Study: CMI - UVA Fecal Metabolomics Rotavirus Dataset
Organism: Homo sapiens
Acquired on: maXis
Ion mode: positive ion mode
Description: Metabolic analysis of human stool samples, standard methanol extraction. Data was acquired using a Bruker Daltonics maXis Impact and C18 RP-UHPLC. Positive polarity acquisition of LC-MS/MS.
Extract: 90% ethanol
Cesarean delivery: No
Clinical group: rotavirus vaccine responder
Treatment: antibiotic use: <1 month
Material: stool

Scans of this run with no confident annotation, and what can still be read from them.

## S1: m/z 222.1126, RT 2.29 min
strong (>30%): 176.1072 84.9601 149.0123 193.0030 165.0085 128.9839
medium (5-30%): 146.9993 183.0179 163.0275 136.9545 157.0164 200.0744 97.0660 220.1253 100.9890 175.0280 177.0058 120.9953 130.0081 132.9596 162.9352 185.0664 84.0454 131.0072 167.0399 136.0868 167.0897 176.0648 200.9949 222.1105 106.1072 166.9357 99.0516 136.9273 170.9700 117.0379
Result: Ion formula probably C12H16NO3+. A better scan would help confirm this. Much of the strong signal is not assigned to this ion.

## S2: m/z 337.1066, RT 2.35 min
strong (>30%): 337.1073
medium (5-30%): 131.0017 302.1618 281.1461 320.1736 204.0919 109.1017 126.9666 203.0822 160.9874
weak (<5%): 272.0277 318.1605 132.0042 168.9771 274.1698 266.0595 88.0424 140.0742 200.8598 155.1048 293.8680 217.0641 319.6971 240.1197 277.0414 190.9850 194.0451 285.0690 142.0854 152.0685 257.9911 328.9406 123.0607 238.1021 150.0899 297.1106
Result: The ion is C18H18NaO5+. This ion alone may not settle the call.

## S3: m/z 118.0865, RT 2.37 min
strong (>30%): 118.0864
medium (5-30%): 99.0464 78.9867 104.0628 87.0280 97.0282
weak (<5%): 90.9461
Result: Ion formula probably C5H12NO2+. A better scan would help confirm this.

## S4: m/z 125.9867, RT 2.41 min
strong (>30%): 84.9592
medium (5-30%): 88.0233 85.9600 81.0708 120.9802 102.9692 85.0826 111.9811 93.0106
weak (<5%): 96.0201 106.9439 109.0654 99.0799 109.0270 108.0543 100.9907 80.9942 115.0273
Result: Likely inorganic or metal-containing ion. A better scan would help confirm this.

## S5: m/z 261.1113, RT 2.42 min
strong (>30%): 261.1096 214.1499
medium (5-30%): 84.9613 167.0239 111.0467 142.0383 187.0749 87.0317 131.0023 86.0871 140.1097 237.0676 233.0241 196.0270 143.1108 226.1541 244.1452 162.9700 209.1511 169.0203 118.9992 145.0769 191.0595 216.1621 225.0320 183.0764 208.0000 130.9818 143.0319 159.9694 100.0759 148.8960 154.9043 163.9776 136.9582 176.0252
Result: Ion formula probably C13H18NaO4+. This ion alone may not settle the call. Much of the strong signal is not assigned to this ion.

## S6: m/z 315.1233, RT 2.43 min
strong (>30%): 149.0602 [C9H9O2+]
medium (5-30%): 105.0344 [C7H5O+] 150.0640 132.1069 167.0183
weak (<5%): 197.1311 116.0591 148.9932 244.0515 212.9317 297.1621 127.0776 225.9931 275.0180 112.1119 153.9529 155.1266 313.2096 145.0497 243.0342 152.9431 174.9875 179.0062 197.0177 217.1175 221.0328 141.9590 184.9273 239.0156 86.1017
Result: [M+H]+ of C18H18O5; best candidate, uncertain: Diethylene glycol dibenzoate, O=C(OCCOCCOC(=O)c1ccccc1)c1ccccc1. A better scan would help confirm this.
Possible structures for C18H18O5 [M+H]+ (probability): Diethylene glycol dibenzoate, O=C(OCCOCCOC(=O)c1ccccc1)c1ccccc1 (64%) | other (36%)

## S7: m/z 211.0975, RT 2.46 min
strong (>30%): 149.0603 [C9H9O2+ (C2H6O2 lost)] 105.0340 [C7H5O+ benzoyl]
medium (5-30%): 106.0382 112.0532 101.0589
weak (<5%): 151.0695 175.0962 150.0618 135.9817 177.1318 125.9840 195.1512 162.0119 152.1096
Result: Likely 2-(2-Hydroxyethoxy)ethyl benzoate, O=C(OCCOCCO)c1ccccc1 (C11H14O4, [M+H]+). A better scan would help confirm this.
Possible structures for C11H14O4 [M+H]+ (probability): 2-(2-Hydroxyethoxy)ethyl benzoate, O=C(OCCOCCO)c1ccccc1 (77%) | other (23%)

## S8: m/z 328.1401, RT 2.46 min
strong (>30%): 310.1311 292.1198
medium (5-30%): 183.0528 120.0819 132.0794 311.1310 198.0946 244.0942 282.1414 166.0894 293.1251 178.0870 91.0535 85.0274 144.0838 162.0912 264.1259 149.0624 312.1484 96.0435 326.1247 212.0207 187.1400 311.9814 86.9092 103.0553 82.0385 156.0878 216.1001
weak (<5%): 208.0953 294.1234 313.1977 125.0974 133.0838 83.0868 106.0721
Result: Likely formula C15H21NO7 ([M+H]+, ion C15H22NO7+).

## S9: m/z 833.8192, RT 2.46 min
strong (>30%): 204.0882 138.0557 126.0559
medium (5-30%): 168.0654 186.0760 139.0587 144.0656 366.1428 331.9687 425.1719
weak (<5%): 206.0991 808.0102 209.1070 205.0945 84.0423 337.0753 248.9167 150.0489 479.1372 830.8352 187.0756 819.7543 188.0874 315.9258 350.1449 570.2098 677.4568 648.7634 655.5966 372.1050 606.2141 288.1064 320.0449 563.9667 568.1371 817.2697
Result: Low-mass fragments fit 144.0656 C6H10NO3+, 138.0557 C7H8NO2+, 126.0559 C6H8NO2+. Formula: undetermined. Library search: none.

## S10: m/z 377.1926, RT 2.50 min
strong (>30%): 341.1709 [C16H25N2O6+ (2 H2O lost)] 293.1529 216.1252
medium (5-30%): 325.1742 377.1956 [precursor] 359.1812 [C16H27N2O7+ (H2O lost)] 214.1458 116.0710 [C5H10NO2+] 342.1726 198.1112 150.0918 [C9H12NO+] 126.0921 [C7H12NO+] 215.1421 360.1861 84.0814 [C5H10N+] 217.1277 343.1849 326.1795 138.0549 [C7H8NO2+] 180.1044 86.0954 126.0564 [C6H8NO2+] 323.1625 [C16H23N2O5+ (3 H2O lost)] 243.1352 [C11H19N2O4+] 154.0964 180.1396 [C11H18NO+] 233.1547 [C15H21O2+] 361.2006 156.0998
weak (<5%): 196.0940 98.0610 [C5H8NO+] 149.0651 127.0357 151.0961 84.0436 184.0940
Result: Likely formula C16H28N2O8 ([M+H]+, ion C16H29N2O8+). A better scan would help confirm this.

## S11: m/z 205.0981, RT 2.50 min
strong (>30%): 188.0715 [C11H10NO2+ (NH3 lost)] 146.0607 [C9H8NO+ (C2H5NO lost)]
medium (5-30%): 144.0809 [C10H10N+ (CH3NO2 lost)] 159.0918 [C10H11N2+ tryptophan immonium] 118.0650 [C8H8N+ (C3H5NO2 lost)] 189.0777 143.0704 170.0622
weak (<5%): 117.0570 132.0820 [C9H10N+ (C2H3NO2 lost)] 119.0669 141.0617 130.0623
Result: Likely Tryptophan, NC(Cc1c[nH]c2ccccc12)C(=O)O (C11H12N2O2, [M+H]+).
Possible structures for C11H12N2O2 [M+H]+ (probability): Tryptophan, NC(Cc1c[nH]c2ccccc12)C(=O)O (81%) | other (19%)

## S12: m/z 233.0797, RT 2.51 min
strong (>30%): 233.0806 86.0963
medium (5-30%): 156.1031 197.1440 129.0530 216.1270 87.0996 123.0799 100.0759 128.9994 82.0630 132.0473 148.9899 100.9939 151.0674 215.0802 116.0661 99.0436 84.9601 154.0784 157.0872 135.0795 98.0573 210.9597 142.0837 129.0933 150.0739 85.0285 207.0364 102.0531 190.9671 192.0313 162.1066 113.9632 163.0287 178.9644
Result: Low-mass fragments fit 156.1031 C8H14NO2+, 100.0759 C5H10NO+, 86.0963 C5H12N+, 85.0285 C4H5O2+. Possible markers: 86.0963 (leucine or isoleucine immonium). Formula: undetermined. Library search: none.

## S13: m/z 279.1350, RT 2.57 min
strong (>30%): 136.0760 [C8H10NO+] 116.0714 [C5H10NO2+] 260.1505 279.1363 [precursor] 214.1447
medium (5-30%): 242.1410 91.0547 [C7H7+] 119.0498 [C8H7O+] 137.0799 232.1559 262.1117 88.0396 [C3H6NO2+] 261.1543 145.0745 86.0956 87.0316
weak (<5%): 196.1337 [C11H18NO2+ (C3HNO2 lost)] 147.0442 [C9H7O2+] 215.1480 117.0746
Result: Tentatively tyrosyl-proline, NC(Cc1ccc(O)cc1)C(=O)N1CCCC1C(=O)O or a related isomer (C14H18N2O4, [M+H]+).
Possible structures for C14H18N2O4 [M+H]+ (probability): tyrosyl-proline, NC(Cc1ccc(O)cc1)C(=O)N1CCCC1C(=O)O (58%) | other (42%)

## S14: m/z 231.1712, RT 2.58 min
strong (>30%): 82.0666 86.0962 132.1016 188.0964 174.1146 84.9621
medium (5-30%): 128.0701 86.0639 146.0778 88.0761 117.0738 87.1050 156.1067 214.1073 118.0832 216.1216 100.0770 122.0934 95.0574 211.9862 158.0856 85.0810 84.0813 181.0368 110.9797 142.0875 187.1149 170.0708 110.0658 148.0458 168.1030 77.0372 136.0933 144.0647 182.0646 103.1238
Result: Low-mass fragments fit 103.1238 C5H15N2+, 88.0761 C4H10NO+, 86.0962 C5H12N+, 84.0813 C5H10N+. Possible markers: 86.0962 (leucine or isoleucine immonium), 84.0813 (lysine or pipecolate immonium). Formula: undetermined. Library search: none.

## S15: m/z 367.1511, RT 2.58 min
strong (>30%): 349.1429 188.0722 [C11H10NO2+] 146.0607 [C9H8NO+] 229.0983 [C13H13N2O2+] 332.1167 130.0645 118.0651 [C8H8N+] 276.1245 [C15H18NO4+ (C2H5NO3 lost)] 144.0802
medium (5-30%): 156.0807 [C11H10N+] 331.1340 170.0612 [C11H8NO+] 132.0823 [C9H10N+] 218.0668 [C8H12NO6+] 303.1364 168.0818 [C12H10N+] 367.1507 [precursor] 143.0745 350.1441 95.0604 [C5H7N2+] 296.0953 117.0580 [C8H7N+•] 258.1155 183.0922 [C12H11N2+] 313.1198 [C17H17N2O4+ (3 H2O lost)] 314.1020 230.0999 154.0501 [C7H8NO3+] 205.0999 283.1111 155.0747 142.0646 184.0755 [C12H10NO+] 212.0741 157.0872 [C8H13O3+] 145.0845
Result: The ion is C17H23N2O7+.

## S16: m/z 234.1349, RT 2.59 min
strong (>30%): 128.0699 82.0647 [C5H8N+] 188.0922 [C8H14NO4+ (C2H6O lost)] 146.0838 142.0874 [C7H12NO2+ (C3H8O3 lost)] 156.1027 [C8H14NO2+ (C2H6O3 lost)] 100.0761 [C5H10NO+] 216.1263
medium (5-30%): 216.1614 174.1162 192.1262 101.0596 [C5H9O2+] 86.0610 [C4H8NO+] 83.0497 [C5H7O+] 124.0766 [C7H10NO+] 102.0554 [C4H8NO2+] 189.0978 129.0919 [C7H13O2+] 118.0869 [C5H12NO2+] 128.1045 110.0613 [C6H8NO+] 157.1077 160.0986 86.0964 [C5H12N+] 129.0564 147.0897 157.0840 216.0948 170.0849 111.0440 [C6H7O2+] 175.1170 187.0969 [C9H15O4+ (CH5NO lost)] 84.0505
weak (<5%): 152.0741 156.0767 137.0609 [C8H9O2+ (C2H11NO3 lost)]
Result: Likely formula C10H19NO5 ([M+H]+, ion C10H20NO5+). Likely class: Carboxylic acids and derivatives.
